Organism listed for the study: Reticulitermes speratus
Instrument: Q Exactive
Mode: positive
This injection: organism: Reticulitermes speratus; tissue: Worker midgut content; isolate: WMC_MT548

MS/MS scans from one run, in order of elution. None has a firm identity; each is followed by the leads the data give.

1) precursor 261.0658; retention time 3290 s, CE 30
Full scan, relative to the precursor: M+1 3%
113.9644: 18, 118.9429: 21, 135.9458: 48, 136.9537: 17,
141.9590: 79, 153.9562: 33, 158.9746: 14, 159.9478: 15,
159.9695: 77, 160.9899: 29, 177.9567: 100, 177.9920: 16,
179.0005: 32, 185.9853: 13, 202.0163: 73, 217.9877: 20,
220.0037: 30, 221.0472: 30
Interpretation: Reads as iron adduct ion (FeC9H19NO4+). (p = 0.83)

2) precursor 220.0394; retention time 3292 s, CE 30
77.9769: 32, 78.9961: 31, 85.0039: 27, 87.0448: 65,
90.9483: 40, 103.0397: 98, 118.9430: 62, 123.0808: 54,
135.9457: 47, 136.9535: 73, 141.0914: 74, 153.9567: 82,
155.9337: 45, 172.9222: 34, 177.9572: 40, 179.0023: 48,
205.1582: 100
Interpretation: Reads as iron adduct ion (FeC7H16O4+). (p = 0.63)

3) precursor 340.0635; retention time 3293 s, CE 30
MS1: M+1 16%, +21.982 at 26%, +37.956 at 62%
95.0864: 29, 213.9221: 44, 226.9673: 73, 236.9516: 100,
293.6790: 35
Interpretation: Reads as inorganic or metal-containing ion. (p = 0.65)

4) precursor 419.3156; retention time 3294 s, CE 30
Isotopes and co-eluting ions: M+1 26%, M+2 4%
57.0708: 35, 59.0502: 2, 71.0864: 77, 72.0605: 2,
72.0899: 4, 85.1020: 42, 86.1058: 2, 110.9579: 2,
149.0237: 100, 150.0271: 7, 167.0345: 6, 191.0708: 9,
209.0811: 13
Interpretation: Ion C26H43O4+, likely [M+H]+ of C26H42O4; structure open. Likely class: Benzene and substituted derivatives. (p = 0.99).
Peaks:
- 57.0708 C4H9+
- 71.0864 C5H11+
- 85.1020 C6H13+
- 149.0237 C8H5O3+
- 167.0345 C8H7O4+
- 191.0708 C11H11O3+
- 209.0811 C11H13O4+
Possible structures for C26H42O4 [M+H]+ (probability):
- Diisononyl phthalate, CC(C)CCCCCCOC(=O)c1ccccc1C(=O)OCCCCCCC(C)C: 30%
- Bis(3,5,5-trimethylhexyl) phthalate, CC(CCOC(=O)c1ccccc1C(=O)OCCC(C)CC(C)(C)C)CC(C)(C)C: 5%
- bis(2,4-dimethylheptyl) benzene-1,2-dicarboxylate, CCCC(C)CC(C)COC(=O)c1ccccc1C(=O)OCC(C)CC(C)CCC: 3%
- other: 62%

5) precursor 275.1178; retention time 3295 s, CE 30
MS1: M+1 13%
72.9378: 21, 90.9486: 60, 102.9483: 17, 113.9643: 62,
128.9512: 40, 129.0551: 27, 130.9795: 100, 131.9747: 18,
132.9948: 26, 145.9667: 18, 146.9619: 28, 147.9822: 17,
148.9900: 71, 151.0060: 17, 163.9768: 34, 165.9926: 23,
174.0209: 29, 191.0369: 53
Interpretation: Reads as iron adduct ion (FeC11H25NO3+). (p = 0.91)

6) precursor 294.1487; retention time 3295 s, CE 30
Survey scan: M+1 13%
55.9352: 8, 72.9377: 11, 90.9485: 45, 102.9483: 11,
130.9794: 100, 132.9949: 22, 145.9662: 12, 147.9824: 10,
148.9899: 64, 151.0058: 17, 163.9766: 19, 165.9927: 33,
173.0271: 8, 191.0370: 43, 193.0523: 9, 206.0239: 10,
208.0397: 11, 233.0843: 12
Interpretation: Reads as iron adduct ion (FeC12H30O4+). (p = 0.83)

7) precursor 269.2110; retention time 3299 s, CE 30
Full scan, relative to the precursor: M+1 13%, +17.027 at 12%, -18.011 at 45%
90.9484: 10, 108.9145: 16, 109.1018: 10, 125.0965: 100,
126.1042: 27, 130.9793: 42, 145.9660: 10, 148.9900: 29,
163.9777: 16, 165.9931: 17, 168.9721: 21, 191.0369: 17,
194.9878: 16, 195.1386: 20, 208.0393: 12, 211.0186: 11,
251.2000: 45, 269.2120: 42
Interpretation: Composition C16H29O3+; not identified further. Another ion of the same compound would help confirm this.

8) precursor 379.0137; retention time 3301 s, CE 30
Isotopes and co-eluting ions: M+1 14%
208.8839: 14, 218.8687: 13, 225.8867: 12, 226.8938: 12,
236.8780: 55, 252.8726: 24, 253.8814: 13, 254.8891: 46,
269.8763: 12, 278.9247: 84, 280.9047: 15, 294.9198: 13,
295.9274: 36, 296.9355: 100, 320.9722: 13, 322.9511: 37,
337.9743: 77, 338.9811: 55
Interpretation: Reads as inorganic or metal-containing ion. (p = 0.80)

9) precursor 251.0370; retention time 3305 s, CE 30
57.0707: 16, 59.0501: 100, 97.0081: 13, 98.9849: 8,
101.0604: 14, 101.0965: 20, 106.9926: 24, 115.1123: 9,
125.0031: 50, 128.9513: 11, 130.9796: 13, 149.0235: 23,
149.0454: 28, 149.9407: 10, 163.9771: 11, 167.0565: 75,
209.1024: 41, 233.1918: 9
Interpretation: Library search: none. Formula: undetermined. The spectrum may be mixed.

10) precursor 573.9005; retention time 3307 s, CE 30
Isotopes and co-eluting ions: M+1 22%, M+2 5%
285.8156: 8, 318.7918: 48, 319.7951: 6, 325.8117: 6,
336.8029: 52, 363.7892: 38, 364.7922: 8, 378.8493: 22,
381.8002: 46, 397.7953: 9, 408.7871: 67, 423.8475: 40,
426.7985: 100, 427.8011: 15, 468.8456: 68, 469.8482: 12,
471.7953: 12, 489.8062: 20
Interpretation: Reads as inorganic or metal-containing ion. (p = 0.80)

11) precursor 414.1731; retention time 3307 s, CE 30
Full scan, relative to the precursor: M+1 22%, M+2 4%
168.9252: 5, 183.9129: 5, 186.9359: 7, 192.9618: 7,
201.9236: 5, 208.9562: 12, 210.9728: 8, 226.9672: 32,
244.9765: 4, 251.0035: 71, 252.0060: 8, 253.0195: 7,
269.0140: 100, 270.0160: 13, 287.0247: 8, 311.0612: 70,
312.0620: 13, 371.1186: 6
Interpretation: Reads as iron adduct ion (FeC16H38O6S+). (p = 0.77)

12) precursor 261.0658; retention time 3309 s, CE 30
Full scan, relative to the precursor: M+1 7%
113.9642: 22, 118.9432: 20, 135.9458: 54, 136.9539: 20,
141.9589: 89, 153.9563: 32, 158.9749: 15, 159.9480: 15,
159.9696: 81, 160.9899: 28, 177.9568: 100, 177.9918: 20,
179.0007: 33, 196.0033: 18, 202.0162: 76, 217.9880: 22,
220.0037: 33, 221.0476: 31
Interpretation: Reads as iron adduct ion (FeC9H19NO4+). (p = 0.83)

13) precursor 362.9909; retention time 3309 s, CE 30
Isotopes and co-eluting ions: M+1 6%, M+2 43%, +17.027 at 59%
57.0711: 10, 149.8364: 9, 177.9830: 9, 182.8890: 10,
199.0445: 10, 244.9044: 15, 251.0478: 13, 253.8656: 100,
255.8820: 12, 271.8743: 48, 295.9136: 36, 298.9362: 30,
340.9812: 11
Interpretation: Reads as inorganic or metal-containing ion. (p = 0.80)

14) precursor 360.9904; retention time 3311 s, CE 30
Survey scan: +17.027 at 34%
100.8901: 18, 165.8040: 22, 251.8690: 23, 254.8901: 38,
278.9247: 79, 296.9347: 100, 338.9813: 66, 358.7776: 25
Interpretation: Reads as inorganic or metal-containing ion. (p = 0.80)

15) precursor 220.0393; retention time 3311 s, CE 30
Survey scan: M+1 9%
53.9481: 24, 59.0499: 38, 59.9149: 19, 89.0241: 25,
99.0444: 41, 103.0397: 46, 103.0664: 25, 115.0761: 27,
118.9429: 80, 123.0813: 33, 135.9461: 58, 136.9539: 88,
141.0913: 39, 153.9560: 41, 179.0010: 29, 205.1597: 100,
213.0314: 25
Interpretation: Reads as iron adduct ion (FeC7H16O4+). (p = 0.63)
